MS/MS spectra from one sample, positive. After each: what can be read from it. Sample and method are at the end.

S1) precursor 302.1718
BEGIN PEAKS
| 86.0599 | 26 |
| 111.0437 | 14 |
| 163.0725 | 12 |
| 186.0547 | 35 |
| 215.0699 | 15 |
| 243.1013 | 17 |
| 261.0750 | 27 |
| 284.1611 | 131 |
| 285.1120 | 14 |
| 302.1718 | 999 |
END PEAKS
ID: Ion formula probably C16H25NNaO3+. (p = 0.79). tR 4.0 min.
Annotated peaks: 86.0599 = C4H8NO+; 111.0437 = C6H7O2+ loss of C10H18NNaO; 163.0725 = C8H12NaO2+ loss of C8H13NO; 284.1611 = C16H23NNaO2+ loss of H2O; 302.1718 = precursor

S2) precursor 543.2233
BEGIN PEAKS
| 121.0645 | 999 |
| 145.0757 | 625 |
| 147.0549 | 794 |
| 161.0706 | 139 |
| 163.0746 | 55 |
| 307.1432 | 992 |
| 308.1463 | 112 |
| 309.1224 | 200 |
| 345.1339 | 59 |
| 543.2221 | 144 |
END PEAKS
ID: Likely formula C30H30N4O6 ([M+H]+, ion C30H31N4O6+). (p = 0.84). tR 3.7 min.
Annotated peaks: 121.0645 = C8H9O+; 145.0757 = C9H9N2+; 147.0549 = C8H7N2O+; 161.0706 = C9H9N2O+; 163.0746 = C10H11O2+; 307.1432 = C19H19N2O2+; 309.1224 = C18H17N2O3+; 543.2221 = precursor

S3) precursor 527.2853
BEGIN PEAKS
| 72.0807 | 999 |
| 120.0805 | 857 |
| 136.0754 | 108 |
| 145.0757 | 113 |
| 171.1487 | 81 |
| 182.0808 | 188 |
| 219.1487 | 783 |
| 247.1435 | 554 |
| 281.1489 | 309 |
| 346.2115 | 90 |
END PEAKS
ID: [M+H]+ of C28H38N4O6; a weak lead is Bilaid B, CC(C)C(NC(=O)C(N)Cc1ccccc1)C(=O)NC(C(=O)NC(Cc1ccc(O)cc1)C(=O)O)C(C)C or something close to it. Class: Carboxylic acids and derivatives. (p = 0.64). tR 4.1 min.
Annotated peaks: 72.0807 = C4H10N+; 120.0805 = C8H10N+; 136.0754 = C8H10NO+; 145.0757 = C9H9N2+; 171.1487 = C9H19N2O+; 182.0808 = C9H12NO3+; 219.1487 = C13H19N2O+; 247.1435 = C14H19N2O2+; 281.1489 = C14H21N2O4+; 346.2115 = C19H28N3O3+ loss of C9H11NO3
Possible structures for C28H38N4O6 [M+H]+ (probability): Bilaid B, CC(C)C(NC(=O)C(N)Cc1ccccc1)C(=O)NC(C(=O)NC(Cc1ccc(O)cc1)C(=O)O)C(C)C (64%); other (36%)

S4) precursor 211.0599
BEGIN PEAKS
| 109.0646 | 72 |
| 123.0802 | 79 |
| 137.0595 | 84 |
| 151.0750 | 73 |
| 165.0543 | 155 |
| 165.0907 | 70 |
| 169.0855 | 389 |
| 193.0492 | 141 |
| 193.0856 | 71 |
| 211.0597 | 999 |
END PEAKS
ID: Likely formula C10H10O5 ([M+H]+, ion C10H11O5+). (p = 0.91). tR 3.2 min.
Annotated peaks: 109.0646 = C7H9O+ loss of C3H2O4; 123.0802 = C8H11O+ loss of C2O4; 137.0595 = C8H9O2+ loss of C2H2O3; 165.0543 = C9H9O3+ loss of CH2O2; 193.0492 = C10H9O4+ loss of H2O; 211.0597 = precursor
Possible structures for C10H10O5 [M+H]+ (probability): Annularin, CCC1OC(=O)c2c(OC)cc(=O)oc21 (14%); COc1cc(C=CC(=O)O)oc(=O)c1C (in silico) (13%); Herbarin B, COc1cc(=O)oc(C=CC(=O)O)c1C (3%); other (70%)

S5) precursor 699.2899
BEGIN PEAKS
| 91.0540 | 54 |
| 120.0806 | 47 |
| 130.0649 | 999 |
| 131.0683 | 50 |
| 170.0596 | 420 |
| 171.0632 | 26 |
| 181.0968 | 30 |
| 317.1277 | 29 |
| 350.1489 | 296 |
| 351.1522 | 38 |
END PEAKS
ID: Fragments with one fitting formula: 130.0649 C9H8N+, 91.0540 C7H7+. Commonly read as 130.0649 (indole methylene), though other structures fit. tR 4.0 min.

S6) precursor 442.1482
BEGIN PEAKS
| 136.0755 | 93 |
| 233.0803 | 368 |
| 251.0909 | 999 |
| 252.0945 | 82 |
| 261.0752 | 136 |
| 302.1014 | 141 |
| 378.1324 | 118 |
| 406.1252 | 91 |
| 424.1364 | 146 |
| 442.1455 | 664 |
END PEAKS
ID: Mass differences fit CH2O2 + H2O to 378.1324. Fragments with one fitting formula: 136.0755 C8H10NO+. Tentative formulas, best first: C15H28N3O10S+, score 0.13. tR 3.5 min.

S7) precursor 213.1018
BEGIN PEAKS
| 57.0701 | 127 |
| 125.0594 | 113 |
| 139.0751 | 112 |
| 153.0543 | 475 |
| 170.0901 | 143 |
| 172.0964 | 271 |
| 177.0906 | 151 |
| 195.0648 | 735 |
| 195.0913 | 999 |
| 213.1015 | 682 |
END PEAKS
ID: Likely formula C13H12N2O ([M+H]+, ion C13H13N2O+). Some main peaks are unassigned, so the spectrum may be mixed. tR 2.9 min.

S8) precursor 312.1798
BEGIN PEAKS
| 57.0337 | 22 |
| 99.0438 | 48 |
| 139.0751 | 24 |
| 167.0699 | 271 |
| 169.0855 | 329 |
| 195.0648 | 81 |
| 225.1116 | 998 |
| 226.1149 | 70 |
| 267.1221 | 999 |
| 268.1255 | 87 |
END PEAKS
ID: Likely formula C16H22O5 ([M+NH4]+, ion C16H26NO5+). (p = 0.88). tR 3.4 min.
Annotated peaks: 99.0438 = C5H7O2+; 167.0699 = C9H11O3+ loss of C7H15NO2; 169.0855 = C9H13O3+ loss of C7H13NO2; 195.0648 = C10H11O4+ loss of C6H15NO; 225.1116 = C12H17O4+ loss of C4H9NO; 267.1221 = C14H19O5+ loss of C2H7N

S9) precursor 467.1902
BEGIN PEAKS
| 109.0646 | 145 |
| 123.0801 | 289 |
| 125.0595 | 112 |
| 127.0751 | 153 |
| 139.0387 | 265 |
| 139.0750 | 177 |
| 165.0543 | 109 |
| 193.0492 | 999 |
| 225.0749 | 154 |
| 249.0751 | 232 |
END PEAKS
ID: Ion formula probably C23H31O10+. (p = 0.78). tR 3.6 min.
Annotated peaks: 109.0646 = C7H9O+; 123.0801 = C8H11O+; 125.0595 = C7H9O2+; 127.0751 = C7H11O2+; 139.0387 = C7H7O3+; 139.0750 = C8H11O2+; 165.0543 = C9H9O3+; 193.0492 = C10H9O4+; 225.0749 = C11H13O5+; 249.0751 = C13H13O5+

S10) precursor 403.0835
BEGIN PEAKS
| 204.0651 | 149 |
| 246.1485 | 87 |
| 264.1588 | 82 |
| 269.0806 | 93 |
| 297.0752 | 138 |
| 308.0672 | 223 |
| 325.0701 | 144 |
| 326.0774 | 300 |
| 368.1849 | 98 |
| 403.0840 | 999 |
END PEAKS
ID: Not annotated. tR 4.1 min.

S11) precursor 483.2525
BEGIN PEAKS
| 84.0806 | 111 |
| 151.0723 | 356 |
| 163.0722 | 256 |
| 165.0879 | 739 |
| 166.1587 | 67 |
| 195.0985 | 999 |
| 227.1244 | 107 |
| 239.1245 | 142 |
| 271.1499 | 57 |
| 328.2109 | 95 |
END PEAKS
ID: Fragments with one fitting formula: 166.1587 C11H20N+, 84.0806 C5H10N+. tR 2.9 min.

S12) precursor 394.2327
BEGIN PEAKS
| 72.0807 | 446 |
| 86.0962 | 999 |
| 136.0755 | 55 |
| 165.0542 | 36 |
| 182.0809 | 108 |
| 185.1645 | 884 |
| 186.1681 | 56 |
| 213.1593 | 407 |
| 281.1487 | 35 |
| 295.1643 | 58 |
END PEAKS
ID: [M+H]+ of C20H31N3O5; a weak lead is Leu-Val-Tyr, CC(C)CC(N)C(=O)NC(C(=O)NC(Cc1ccc(O)cc1)C(=O)O)C(C)C or something close to it. (p = 0.52). tR 3.4 min.
Annotated peaks: 72.0807 = C4H10N+; 86.0962 = C5H12N+; 136.0755 = C8H10NO+; 182.0809 = C9H12NO3+; 185.1645 = C10H21N2O+; 213.1593 = C11H21N2O2+ loss of C9H11NO3; 295.1643 = C15H23N2O4+ loss of C5H9NO
Possible structures for C20H31N3O5 [M+H]+ (probability): Leu-Val-Tyr, CC(C)CC(N)C(=O)NC(C(=O)NC(Cc1ccc(O)cc1)C(=O)O)C(C)C (31%); Ile-Val-Tyr, CCC(C)C(N)C(=O)NC(C(=O)NC(Cc1ccc(O)cc1)C(=O)O)C(C)C (12%); other (57%)

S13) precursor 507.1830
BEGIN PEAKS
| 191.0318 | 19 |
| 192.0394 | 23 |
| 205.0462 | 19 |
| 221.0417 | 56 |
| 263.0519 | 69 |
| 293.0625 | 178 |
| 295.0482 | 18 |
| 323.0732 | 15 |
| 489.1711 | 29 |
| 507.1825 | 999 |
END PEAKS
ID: Ion formula probably C23H32NaO11+. (p = 0.52). tR 3.0 min.
Annotated peaks: 191.0318 = C8H8NaO4+; 192.0394 = C8H9NaO4+•; 205.0462 = C9H10NaO4+; 221.0417 = C9H10NaO5+; 263.0519 = C11H12NaO6+; 293.0625 = C12H14NaO7+; 323.0732 = C13H16NaO8+ loss of C10H16O3; 489.1711 = C23H30NaO10+ loss of H2O; 507.1825 = precursor

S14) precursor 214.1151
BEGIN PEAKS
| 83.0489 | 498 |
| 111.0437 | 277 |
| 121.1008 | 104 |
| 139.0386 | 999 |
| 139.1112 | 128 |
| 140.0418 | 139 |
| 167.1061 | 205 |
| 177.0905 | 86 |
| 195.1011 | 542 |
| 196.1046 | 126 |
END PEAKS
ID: Likely formula C11H16O4 ([M+H]+, ion C11H17O4+). The selected precursor is its M+1 isotope peak. (p = 0.93). tR 3.0 min.

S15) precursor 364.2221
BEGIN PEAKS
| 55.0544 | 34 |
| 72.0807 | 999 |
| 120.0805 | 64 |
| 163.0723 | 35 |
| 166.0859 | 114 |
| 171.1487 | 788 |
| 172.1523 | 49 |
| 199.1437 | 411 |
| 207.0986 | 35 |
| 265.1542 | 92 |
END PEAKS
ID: Likely Val-Val-Phe, CC(C)C(N)C(=O)NC(C(=O)NC(Cc1ccccc1)C(=O)O)C(C)C or a close isomer (C19H29N3O4, [M+H]+). (p = 0.76). tR 3.9 min.
Annotated peaks: 72.0807 = C4H10N+; 120.0805 = C8H10N+; 166.0859 = C9H12NO2+ loss of C10H18N2O2; 171.1487 = C9H19N2O+ loss of C10H11NO3; 199.1437 = C10H19N2O2+ loss of C9H11NO2; 265.1542 = C14H21N2O3+ loss of C5H9NO
Possible structures for C19H29N3O4 [M+H]+ (probability): Val-Val-Phe, CC(C)C(N)C(=O)NC(C(=O)NC(Cc1ccccc1)C(=O)O)C(C)C (76%); other (24%)

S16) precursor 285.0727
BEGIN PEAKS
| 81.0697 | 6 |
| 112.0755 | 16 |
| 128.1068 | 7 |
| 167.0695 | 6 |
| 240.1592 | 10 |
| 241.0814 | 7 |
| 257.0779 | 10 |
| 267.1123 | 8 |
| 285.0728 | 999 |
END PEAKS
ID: Ion formula probably C14H14NaO5+. Possibly formed in the source. tR 3.4 min.

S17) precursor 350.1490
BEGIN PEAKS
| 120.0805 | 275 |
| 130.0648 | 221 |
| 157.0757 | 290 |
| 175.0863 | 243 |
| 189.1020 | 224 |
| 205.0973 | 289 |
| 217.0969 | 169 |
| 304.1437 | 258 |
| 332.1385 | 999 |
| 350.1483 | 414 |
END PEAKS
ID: [M+H]+ of C20H19N3O3; a weak lead is O=C1NC(Cc2ccccc2)C(=O)N2C1CC1(O)c3ccccc3NC21 or something close to it. (p = 0.52). tR 3.9 min.
Annotated peaks: 120.0805 = C8H10N+; 130.0648 = C9H8N+; 157.0757 = C10H9N2+ loss of C10H11NO3; 175.0863 = C10H11N2O+ loss of C10H9NO2; 189.1020 = C11H13N2O+ loss of C9H7NO2; 205.0973 = C11H13N2O2+ loss of C9H7NO; 217.0969 = C12H13N2O2+ loss of C8H7NO; 304.1437 = C19H18N3O+ loss of CH2O2; 332.1385 = C20H18N3O2+ loss of H2O; 350.1483 = precursor
Possible structures for C20H19N3O3 [M+H]+ (probability): O=C1NC(Cc2ccccc2)C(=O)N2C1CC1(O)c3ccccc3NC21 (42%); O=C1NC(Cc2cn(O)c3ccccc23)C(=O)NC1Cc1ccccc1 (6%); other (52%)

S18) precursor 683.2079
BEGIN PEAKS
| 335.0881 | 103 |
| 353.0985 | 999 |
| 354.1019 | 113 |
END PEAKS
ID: Ion formula probably C36H36NaO12+. (p = 0.84). tR 3.9 min.
Annotated peaks: 335.0881 = C18H16NaO5+; 353.0985 = C18H18NaO6+

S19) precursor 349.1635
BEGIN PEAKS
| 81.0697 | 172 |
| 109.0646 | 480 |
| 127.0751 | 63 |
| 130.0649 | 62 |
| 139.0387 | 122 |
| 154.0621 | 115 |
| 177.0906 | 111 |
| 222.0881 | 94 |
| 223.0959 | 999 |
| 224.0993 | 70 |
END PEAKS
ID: Likely formula C19H24O6 ([M+H]+, ion C19H25O6+). (p = 0.90). tR 3.7 min.
Annotated peaks: 81.0697 = C6H9+; 109.0646 = C7H9O+; 127.0751 = C7H11O2+; 139.0387 = C7H7O3+; 154.0621 = C8H10O3+•; 177.0906 = C11H13O2+ loss of C8H12O4; 223.0959 = C12H15O4+ loss of C7H10O2

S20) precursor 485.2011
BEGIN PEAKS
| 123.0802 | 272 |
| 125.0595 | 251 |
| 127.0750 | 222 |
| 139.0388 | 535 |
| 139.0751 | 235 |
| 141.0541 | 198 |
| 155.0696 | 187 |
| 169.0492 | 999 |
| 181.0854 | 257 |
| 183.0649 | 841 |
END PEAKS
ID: Ion formula probably C23H33O11+. (p = 0.55). tR 3.1 min.
Annotated peaks: 123.0802 = C8H11O+; 125.0595 = C7H9O2+; 127.0750 = C7H11O2+; 139.0388 = C7H7O3+; 139.0751 = C8H11O2+; 141.0541 = C7H9O3+; 155.0696 = C8H11O3+; 169.0492 = C8H9O4+; 181.0854 = C10H13O3+; 183.0649 = C9H11O4+

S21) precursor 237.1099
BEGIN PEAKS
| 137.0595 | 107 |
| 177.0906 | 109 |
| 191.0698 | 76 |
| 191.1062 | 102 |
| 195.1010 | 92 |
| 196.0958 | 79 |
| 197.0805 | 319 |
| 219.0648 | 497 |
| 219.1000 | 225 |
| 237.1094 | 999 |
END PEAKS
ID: Ion formula probably C11H18NaO4+. This ion alone may not settle the call. tR 3.6 min.

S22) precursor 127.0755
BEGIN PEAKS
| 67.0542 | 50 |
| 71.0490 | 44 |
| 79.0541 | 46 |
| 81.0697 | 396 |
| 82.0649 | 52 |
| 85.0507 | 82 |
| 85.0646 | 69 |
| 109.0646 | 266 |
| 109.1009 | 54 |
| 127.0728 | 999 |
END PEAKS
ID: Mass differences fit H2O to 109.0646, C2H2O to 85.0646, CH2O2 to 81.0697, C2H4O2 to 67.0542. Fragments with one fitting formula: 109.0646 C7H9O+, 85.0646 C5H9O+, 82.0649 C5H8N+, 81.0697 C6H9+, 79.0541 C6H7+, 71.0490 C4H7O+, 67.0542 C5H7+. tR 3.5 min.

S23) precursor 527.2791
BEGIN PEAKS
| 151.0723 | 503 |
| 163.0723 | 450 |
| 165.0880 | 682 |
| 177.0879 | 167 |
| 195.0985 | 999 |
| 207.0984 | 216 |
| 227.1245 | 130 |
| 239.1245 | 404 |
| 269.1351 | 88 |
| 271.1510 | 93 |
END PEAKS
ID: Not annotated. tR 3.3 min.

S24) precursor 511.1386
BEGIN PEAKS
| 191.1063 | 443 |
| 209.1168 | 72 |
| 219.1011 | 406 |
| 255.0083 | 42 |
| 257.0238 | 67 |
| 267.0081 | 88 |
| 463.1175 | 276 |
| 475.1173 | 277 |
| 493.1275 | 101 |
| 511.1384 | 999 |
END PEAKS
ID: Mass differences fit H2O to 493.1275, 2 H2O to 475.1173. tR 3.6 min.

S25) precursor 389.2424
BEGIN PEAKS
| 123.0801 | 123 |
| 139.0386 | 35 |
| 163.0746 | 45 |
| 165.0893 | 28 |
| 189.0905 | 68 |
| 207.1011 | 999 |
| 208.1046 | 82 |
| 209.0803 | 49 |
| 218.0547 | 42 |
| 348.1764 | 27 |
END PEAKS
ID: Likely formula C22H32N2O4 ([M+H]+, ion C22H33N2O4+). (p = 0.76). tR 3.6 min.
Annotated peaks: 123.0801 = C8H11O+; 163.0746 = C10H11O2+; 189.0905 = C12H13O2+; 207.1011 = C12H15O3+ loss of C10H18N2O; 209.0803 = C11H13O4+ loss of C11H20N2

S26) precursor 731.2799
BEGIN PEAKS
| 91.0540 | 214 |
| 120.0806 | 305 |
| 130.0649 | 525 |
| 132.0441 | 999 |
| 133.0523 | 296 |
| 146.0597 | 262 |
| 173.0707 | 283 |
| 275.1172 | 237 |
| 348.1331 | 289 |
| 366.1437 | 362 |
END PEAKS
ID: Fragments with one fitting formula: 130.0649 C9H8N+, 120.0806 C8H10N+, 91.0540 C7H7+. Commonly read as 130.0649 (indole methylene), 120.0806 (phenylalanine immonium), 91.0540 (benzyl or tropylium), though other structures fit. tR 3.7 min.

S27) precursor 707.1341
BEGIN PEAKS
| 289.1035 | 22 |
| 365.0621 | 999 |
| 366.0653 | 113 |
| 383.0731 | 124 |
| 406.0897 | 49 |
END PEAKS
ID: Ion formula probably C36H28NaO14+. (p = 0.63). tR 3.6 min.
Annotated peaks: 365.0621 = C18H14NaO7+; 383.0731 = C18H16NaO8+

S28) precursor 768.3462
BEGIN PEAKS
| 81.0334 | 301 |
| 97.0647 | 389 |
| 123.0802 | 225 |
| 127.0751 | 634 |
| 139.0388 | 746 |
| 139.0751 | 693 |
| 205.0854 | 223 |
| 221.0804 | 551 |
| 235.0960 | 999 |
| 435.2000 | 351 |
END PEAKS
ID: Fragments with one fitting formula: 139.0388 C7H7O3+, 127.0751 C7H11O2+, 123.0802 C8H11O+, 97.0647 C6H9O+, 81.0334 C5H5O+. tR 4.0 min.

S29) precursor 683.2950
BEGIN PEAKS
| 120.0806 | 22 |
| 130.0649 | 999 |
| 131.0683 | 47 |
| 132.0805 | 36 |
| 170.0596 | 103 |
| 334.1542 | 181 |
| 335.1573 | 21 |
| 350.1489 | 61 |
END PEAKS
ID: Ion formula probably C40H39N6O5+. (p = 0.78). tR 4.0 min.
Annotated peaks: 130.0649 = C9H8N+; 170.0596 = C11H8NO+; 334.1542 = C20H20N3O2+; 350.1489 = C20H20N3O3+

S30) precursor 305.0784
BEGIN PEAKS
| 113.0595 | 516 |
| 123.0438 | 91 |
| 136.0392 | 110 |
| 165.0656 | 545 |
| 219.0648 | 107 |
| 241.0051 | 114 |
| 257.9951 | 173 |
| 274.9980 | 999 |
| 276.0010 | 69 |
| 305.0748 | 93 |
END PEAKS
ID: Fragments with one fitting formula: 123.0438 C7H7O2+, 113.0595 C6H9O2+. tR 3.6 min.

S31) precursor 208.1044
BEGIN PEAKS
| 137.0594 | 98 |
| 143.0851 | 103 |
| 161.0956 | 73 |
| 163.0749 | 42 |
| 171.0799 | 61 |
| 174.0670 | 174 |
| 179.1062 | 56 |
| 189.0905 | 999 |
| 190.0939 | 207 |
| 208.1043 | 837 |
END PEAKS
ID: The ion is C12H15O3+. The selected precursor is its M+1 isotope peak. (p = 0.93). tR 3.5 min.

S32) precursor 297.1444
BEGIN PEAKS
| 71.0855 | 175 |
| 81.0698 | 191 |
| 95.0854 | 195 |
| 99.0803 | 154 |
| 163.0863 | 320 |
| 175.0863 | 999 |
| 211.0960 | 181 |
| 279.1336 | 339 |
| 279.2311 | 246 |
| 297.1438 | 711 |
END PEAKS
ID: Likely formula C14H20N2O5 ([M+H]+, ion C14H21N2O5+). This scan alone may not settle the call. (p = 0.74). tR 3.1 min.
Annotated peaks: 71.0855 = C5H11+; 81.0698 = C6H9+; 95.0854 = C7H11+; 99.0803 = C6H11O+ loss of C8H10N2O4; 163.0863 = C9H11N2O+ loss of C5H10O4; 175.0863 = C10H11N2O+ loss of C4H10O4; 211.0960 = C11H15O4+ loss of C3H6N2O; 279.1336 = C14H19N2O4+ loss of H2O; 297.1438 = precursor

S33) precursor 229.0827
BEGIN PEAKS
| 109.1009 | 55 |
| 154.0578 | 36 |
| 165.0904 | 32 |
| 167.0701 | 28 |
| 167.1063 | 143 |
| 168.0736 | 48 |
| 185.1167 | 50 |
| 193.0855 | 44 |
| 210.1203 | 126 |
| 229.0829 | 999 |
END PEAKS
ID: Ion formula probably C12H14NaO3+. This ion alone may not settle the call. tR 3.5 min.

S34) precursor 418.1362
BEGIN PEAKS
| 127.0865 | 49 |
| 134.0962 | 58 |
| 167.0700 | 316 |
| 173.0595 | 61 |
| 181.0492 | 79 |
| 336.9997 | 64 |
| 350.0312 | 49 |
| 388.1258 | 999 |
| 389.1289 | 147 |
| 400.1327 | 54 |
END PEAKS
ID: Likely formula C21H21N3O5 ([M+Na]+, ion C21H21N3NaO5+). (p = 0.76). tR 3.6 min.
Annotated peaks: 127.0865 = C6H11N2O+; 134.0962 = C9H12N+; 167.0700 = C9H11O3+; 173.0595 = C11H9O2+; 181.0492 = C9H9O4+; 388.1258 = C20H19N3NaO4+ loss of CH2O

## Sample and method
Study organism: Alternaria
Acquired on: Q Exactive
Preparation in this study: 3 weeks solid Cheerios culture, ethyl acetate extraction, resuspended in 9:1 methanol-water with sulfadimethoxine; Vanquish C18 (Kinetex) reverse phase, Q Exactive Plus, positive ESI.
Material: fungal culture extract
Method: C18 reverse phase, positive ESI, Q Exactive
Extract: ethyl acetate
Time: 3 weeks
Data set: Chemical and Genetic Fungal Diversity
Tags: LCMS, ALTERNARIA
Accession: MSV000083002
